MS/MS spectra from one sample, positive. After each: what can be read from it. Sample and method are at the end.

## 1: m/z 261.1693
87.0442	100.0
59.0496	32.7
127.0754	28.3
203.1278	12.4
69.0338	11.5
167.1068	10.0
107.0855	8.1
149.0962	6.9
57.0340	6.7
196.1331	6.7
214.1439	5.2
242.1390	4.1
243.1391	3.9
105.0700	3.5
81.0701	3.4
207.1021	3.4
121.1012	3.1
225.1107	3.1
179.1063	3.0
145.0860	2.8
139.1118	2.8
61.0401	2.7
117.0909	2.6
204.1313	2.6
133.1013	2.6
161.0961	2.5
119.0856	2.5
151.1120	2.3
Ion formula probably C13H25O5+. Retention 3.1 min.
Peaks:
  203.1278 C10H19O4+ loss of C3H6O
  167.1068 C10H15O2+ loss of C3H10O3
  149.0962 C10H13O+ loss of C3H12O4
  127.0754 C7H11O2+ loss of C6H14O3
  107.0855 C8H11+ loss of C5H14O5
  87.0442 C4H7O2+ loss of C9H18O3
  69.0338 C4H5O+ loss of C9H20O4
  59.0496 C3H7O+
  57.0340 C3H5O+

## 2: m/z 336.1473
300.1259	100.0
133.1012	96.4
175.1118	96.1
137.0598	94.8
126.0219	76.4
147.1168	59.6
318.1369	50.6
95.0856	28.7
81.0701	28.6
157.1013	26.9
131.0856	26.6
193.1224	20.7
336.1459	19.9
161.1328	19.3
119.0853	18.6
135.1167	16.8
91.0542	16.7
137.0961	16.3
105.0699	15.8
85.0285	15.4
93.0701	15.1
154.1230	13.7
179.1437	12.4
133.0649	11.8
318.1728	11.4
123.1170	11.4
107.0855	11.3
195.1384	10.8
C14H26NO6S+; most likely C14H25NO6S as [M+H]+. No structure assigned. This scan alone may not settle the call. Retention 3.3 min.
Peaks:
  336.1459 precursor
  318.1369 C14H24NO5S+ loss of H2O
  300.1259 C14H22NO4S+ loss of 2 H2O
  195.1384 C12H19O2+ loss of C2H7NO4S
  193.1224 C12H17O2+ loss of C2H9NO4S
  179.1437 C12H19O+ loss of C2H7NO5S
  175.1118 C12H15O+ loss of C2H11NO5S
  161.1328 C12H17+ loss of C2H9NO6S
  157.1013 C12H13+ loss of C2H13NO6S
  154.1230 C9H16NO+ loss of C5H10O5S
  147.1168 C11H15+ loss of C3H11NO6S
  137.0961 C9H13O+ loss of C5H13NO5S
  137.0598 C8H9O2+ loss of C6H17NO4S
  135.1167 C10H15+
  133.1012 C10H13+
  133.0649 C9H9O+
  131.0856 C10H11+
  126.0219 C2H8NO3S+
  123.1170 C9H15+
  119.0853 C9H11+
  107.0855 C8H11+
  105.0699 C8H9+
  95.0856 C7H11+
  93.0701 C7H9+
  91.0542 C7H7+
  85.0285 C4H5O2+
  81.0701 C6H9+
Ranked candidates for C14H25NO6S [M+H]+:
  CCCCCC(O)C(CC(=O)O)SCC(NC(C)=O)C(=O)O 21%
  not listed 79%

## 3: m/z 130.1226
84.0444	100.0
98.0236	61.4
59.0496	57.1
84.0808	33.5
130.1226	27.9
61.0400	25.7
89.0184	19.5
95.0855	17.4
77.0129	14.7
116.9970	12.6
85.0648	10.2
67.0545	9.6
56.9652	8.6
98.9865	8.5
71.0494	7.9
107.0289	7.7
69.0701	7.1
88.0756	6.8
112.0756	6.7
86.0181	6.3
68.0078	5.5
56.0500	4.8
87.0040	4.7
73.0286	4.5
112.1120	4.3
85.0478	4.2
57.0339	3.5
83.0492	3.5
C7H16NO+; most likely C7H15NO as [M+H]+. No structure assigned. Some main peaks are unassigned, so the spectrum may be mixed. Retention 1.1 min.

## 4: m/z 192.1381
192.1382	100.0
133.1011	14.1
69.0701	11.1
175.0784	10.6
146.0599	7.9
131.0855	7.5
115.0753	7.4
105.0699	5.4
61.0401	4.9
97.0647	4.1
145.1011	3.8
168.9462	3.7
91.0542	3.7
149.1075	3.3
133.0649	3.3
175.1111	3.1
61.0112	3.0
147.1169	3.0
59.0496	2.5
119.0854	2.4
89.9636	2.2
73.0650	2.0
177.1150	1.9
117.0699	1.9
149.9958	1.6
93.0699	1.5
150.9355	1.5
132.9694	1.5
C12H18NO+; most likely C12H17NO as [M+H]+. No structure assigned. Retention 2.0 min.
Peaks:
  192.1382 precursor
  175.1111 C12H15O+ loss of NH3
  147.1169 C11H15+ loss of CH3NO
  145.1011 C11H13+ loss of CH5NO
  133.1011 C10H13+ loss of C2H5NO
  133.0649 C9H9O+ loss of C3H9N
  131.0855 C10H11+ loss of C2H7NO
  119.0854 C9H11+ loss of C3H7NO
  117.0699 C9H9+ loss of C3H9NO
  105.0699 C8H9+ loss of C4H9NO
  97.0647 C6H9O+ loss of C6H9N
  93.0699 C7H9+ loss of C5H9NO
  91.0542 C7H7+ loss of C5H11NO
  73.0650 C4H9O+ loss of C8H9N
  69.0701 C5H9+ loss of C7H9NO
  59.0496 C3H7O+ loss of C9H11N

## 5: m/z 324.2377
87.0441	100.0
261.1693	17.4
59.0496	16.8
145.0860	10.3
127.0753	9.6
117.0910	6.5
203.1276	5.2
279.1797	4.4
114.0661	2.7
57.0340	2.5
Ion formula probably C15H34NO6+. Retention 3.1 min.
Peaks:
  279.1797 C13H27O6+ loss of C2H7N
  261.1693 C13H25O5+ loss of C2H9NO
  145.0860 C7H13O3+ loss of C8H21NO3
  127.0753 C7H11O2+ loss of C8H23NO4
  117.0910 C6H13O2+
  87.0441 C4H7O2+
  59.0496 C3H7O+

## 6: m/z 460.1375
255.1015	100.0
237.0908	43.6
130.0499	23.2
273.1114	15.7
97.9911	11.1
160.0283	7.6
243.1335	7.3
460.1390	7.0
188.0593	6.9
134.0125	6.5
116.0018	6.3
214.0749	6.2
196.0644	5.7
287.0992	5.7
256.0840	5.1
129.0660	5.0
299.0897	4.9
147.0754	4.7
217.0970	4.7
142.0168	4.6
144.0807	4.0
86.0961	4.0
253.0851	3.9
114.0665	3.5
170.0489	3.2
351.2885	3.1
Fragments with one fitting formula: 130.0499 C5H8NO3+, 129.0660 C5H9N2O2+. Retention 1.4 min.

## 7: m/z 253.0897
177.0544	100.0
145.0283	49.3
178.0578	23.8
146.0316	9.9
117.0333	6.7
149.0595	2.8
Candidate ion formulas, none certain: C13H17O3S+ 0.39. Retention 2.4 min.

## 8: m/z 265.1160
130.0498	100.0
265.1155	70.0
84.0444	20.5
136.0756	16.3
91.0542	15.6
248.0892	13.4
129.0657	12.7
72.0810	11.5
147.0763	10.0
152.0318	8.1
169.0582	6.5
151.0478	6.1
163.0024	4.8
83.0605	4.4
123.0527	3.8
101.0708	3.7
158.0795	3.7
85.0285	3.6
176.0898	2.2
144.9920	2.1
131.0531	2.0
Mass differences fit NH3 to 248.0892. Fragments with one fitting formula: 147.0763 C5H11N2O3+, 130.0498 C5H8NO3+, 129.0657 C5H9N2O2+, 91.0542 C7H7+, 84.0444 C4H6NO+, 72.0810 C4H10N+. Candidate ion formulas, none certain: C11H18N2NaO4+ 0.41. Retention 1.9 min.

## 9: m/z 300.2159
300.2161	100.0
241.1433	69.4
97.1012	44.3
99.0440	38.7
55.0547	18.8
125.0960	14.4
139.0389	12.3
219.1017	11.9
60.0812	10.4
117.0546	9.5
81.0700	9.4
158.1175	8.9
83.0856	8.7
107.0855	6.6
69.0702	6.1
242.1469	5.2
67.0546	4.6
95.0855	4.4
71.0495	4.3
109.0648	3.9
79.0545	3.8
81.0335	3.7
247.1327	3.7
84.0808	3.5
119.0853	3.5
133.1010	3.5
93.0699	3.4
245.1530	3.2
Mass differences fit C3H9N to 241.1433. Candidate ion formulas, none certain: C16H30NO4+ 0.61. Under C16H30NO4+: fragment formulas: 241.1433 C13H21O4+, 158.1175 C8H16NO2+, 139.0389 C7H7O3+, 133.1010 C10H13+, 125.0960 C8H13O+, 119.0853 C9H11+, 117.0546 C5H9O3+, 109.0648 C7H9O+, 107.0855 C8H11+, 99.0440 C5H7O2+, 97.1012 C7H13+, 95.0855 C7H11+, 93.0699 C7H9+, 84.0808 C5H10N+, 83.0856 C6H11+, 81.0700 C6H9+, 81.0335 C5H5O+, 79.0545 C6H7+, 71.0495 C4H7O+, 69.0702 C5H9+, 67.0546 C5H7+, 60.0812 C3H10N+, 55.0547 C4H7+. Retention 3.4 min.

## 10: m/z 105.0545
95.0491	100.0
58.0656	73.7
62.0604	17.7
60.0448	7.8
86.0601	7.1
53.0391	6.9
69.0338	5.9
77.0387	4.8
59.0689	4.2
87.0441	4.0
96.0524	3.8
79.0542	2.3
C4H9O3+; most likely C4H8O3 as [M+H]+. No structure assigned. Some main peaks are unassigned, so the spectrum may be mixed. Retention 1.0 min.

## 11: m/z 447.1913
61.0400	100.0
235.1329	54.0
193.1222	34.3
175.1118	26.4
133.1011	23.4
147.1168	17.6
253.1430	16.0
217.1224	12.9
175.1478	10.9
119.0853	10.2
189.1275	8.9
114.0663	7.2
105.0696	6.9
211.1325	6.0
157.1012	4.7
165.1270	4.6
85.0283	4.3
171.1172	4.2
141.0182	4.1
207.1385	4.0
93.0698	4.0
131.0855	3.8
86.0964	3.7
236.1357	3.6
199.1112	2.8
Candidate ion formulas, none certain: C26H27N2O5+ 0.56. If right, neutral C26H26N2O5, [M+H]+. Under C26H27N2O5+: main product ions: 253.1430 C14H21O4+, 235.1329 C14H19O3+, 217.1224 C14H17O2+, 211.1325 C12H19O3+, 207.1385 C13H19O2+, 193.1222 C12H17O2+, 189.1275 C13H17O+, 175.1478 C13H19+, 175.1118 C12H15O+, 171.1172 C13H15+, 165.1270 C11H17O+, 157.1012 C12H13+, 147.1168 C11H15+, 141.0182 C6H5O4+, 133.1011 C10H13+, 119.0853 C9H11+, 105.0696 C8H9+, 85.0283 C4H5O2+. Retention 2.2 min.

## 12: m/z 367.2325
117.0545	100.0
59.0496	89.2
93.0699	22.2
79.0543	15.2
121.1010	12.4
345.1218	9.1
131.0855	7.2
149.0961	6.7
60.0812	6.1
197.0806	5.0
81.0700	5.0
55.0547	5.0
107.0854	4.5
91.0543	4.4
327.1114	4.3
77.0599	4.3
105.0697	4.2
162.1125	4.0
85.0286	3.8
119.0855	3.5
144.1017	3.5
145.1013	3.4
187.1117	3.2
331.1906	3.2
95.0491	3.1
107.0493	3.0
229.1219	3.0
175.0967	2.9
Ion formula probably C17H35O8+. Retention 3.6 min.
Peaks:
  197.0806 C10H13O4+ loss of C7H22O4
  149.0961 C10H13O+
  131.0855 C10H11+
  121.1010 C9H13+
  117.0545 C5H9O3+
  107.0854 C8H11+
  105.0697 C8H9+
  93.0699 C7H9+
  91.0543 C7H7+
  81.0700 C6H9+
  79.0543 C6H7+
  77.0599 C3H9O2+
  59.0496 C3H7O+
  55.0547 C4H7+

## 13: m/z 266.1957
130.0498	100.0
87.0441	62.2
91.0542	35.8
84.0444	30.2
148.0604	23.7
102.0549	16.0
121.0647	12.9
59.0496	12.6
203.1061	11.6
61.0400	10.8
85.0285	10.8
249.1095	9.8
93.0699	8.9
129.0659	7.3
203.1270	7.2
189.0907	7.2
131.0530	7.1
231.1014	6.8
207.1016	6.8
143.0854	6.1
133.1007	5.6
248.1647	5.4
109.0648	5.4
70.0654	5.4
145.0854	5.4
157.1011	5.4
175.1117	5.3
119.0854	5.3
Fragments with one fitting formula: 70.0654 C4H8N+, 59.0496 C3H7O+. Retention 2.4 min.

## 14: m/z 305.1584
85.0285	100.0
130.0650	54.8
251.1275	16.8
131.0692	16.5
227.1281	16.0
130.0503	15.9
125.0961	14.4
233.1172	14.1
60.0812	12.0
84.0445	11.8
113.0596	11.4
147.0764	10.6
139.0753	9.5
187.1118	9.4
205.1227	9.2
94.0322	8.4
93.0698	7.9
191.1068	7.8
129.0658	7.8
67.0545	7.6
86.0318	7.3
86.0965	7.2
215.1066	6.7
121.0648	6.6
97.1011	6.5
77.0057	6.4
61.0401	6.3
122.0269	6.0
Mass differences fit 3 H2O to 251.1275, C6H12O6 to 125.0961. Fragments with one fitting formula: 147.0764 C5H11N2O3+, 130.0503 C5H8NO3+, 129.0658 C5H9N2O2+, 125.0961 C8H13O+, 97.1011 C7H13+, 93.0698 C7H9+, 86.0965 C5H12N+, 85.0285 C4H5O2+, 84.0445 C4H6NO+, 67.0545 C5H7+, 60.0812 C3H10N+. Retention 2.2 min.

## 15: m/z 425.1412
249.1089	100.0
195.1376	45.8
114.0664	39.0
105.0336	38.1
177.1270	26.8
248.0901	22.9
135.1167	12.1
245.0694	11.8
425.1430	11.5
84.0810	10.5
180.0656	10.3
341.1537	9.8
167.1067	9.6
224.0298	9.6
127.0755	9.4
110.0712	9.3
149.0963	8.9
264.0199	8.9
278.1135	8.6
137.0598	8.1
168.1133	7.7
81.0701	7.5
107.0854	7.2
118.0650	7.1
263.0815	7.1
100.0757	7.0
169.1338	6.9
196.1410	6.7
Mass differences fit C6H8O6 to 249.1089. Fragments with one fitting formula: 169.1338 C9H17N2O+, 149.0963 C10H13O+, 135.1167 C10H15+, 127.0755 C7H11O2+, 118.0650 C8H8N+, 110.0712 C5H8N3+, 107.0854 C8H11+, 100.0757 C5H10NO+, 84.0810 C5H10N+, 81.0701 C6H9+. Candidate ion formulas, none certain: C16H21N6O8+ 0.24. Retention 1.4 min.

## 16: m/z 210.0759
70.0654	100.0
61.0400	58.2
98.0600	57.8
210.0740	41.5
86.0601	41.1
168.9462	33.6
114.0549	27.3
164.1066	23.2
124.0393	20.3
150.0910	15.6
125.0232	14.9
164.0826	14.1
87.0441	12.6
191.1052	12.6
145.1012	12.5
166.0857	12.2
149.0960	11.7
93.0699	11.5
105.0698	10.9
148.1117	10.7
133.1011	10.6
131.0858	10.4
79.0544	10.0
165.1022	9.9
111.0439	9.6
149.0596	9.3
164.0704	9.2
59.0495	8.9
Ion formula probably C10H12NO4+. Retention 1.9 min.
Peaks:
  210.0740 precursor
  166.0857 C9H12NO2+ loss of CO2
  164.0704 C9H10NO2+ loss of CH2O2
  149.0596 C9H9O2+ loss of CH3NO2
  125.0232 C6H5O3+ loss of C4H7NO
  124.0393 C6H6NO2+ loss of C4H6O2
  114.0549 C5H8NO2+ loss of C5H4O2
  111.0439 C6H7O2+ loss of C4H5NO2
  105.0698 C8H9+ loss of C2H3NO4
  98.0600 C5H8NO+ loss of C5H4O3
  93.0699 C7H9+ loss of C3H3NO4
  87.0441 C4H7O2+ loss of C6H5NO2
  86.0601 C4H8NO+ loss of C6H4O3
  79.0544 C6H7+ loss of C4H5NO4
  70.0654 C4H8N+ loss of C6H4O4
  59.0495 C3H7O+ loss of C7H5NO3

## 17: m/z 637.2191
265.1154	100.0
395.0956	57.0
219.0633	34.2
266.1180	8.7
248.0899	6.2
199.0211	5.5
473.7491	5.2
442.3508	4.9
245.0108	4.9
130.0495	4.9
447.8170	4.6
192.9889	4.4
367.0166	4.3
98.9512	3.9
Candidate ion formulas, none certain: C31H38N2NaO9S+ 0.14. Retention 1.8 min.

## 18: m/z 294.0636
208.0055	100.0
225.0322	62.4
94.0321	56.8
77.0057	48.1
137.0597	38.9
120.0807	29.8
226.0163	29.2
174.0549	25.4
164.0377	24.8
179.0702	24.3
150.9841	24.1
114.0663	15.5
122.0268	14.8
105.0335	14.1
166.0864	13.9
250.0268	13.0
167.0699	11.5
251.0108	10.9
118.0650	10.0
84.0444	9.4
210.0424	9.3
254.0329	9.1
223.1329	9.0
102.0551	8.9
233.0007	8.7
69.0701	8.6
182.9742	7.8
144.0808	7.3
Fragments with one fitting formula: 144.0808 C10H10N+, 120.0807 C8H10N+, 118.0650 C8H8N+, 102.0551 C4H8NO2+, 84.0444 C4H6NO+, 69.0701 C5H9+. Retention 1.4 min.

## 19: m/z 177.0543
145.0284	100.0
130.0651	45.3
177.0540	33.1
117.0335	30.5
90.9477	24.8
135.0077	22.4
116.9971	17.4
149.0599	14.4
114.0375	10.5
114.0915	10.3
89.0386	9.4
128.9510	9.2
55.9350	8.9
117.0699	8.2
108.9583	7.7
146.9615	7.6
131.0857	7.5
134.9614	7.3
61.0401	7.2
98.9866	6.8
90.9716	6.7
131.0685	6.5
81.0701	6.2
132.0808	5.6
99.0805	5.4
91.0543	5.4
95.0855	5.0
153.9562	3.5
C10H9O3+; most likely C10H8O3 as [M+H]+. No structure assigned. Retention 1.5 min.
Peaks:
  177.0540 precursor
  149.0599 C9H9O2+ loss of CO
  145.0284 C9H5O2+ loss of CH4O
  117.0335 C8H5O+ loss of C2H4O2
  91.0543 C7H7+ loss of C3H2O3
  89.0386 C7H5+ loss of C3H4O3

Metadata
Sample origin: Homo sapiens
Mass spectrometer: Q Exactive
Study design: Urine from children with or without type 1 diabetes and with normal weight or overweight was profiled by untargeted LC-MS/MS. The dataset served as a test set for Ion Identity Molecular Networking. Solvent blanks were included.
This injection: material: urine; method: C18 RP-UHPLC, positive mode, Q Exactive
Study: IIN - Seed Urine Data
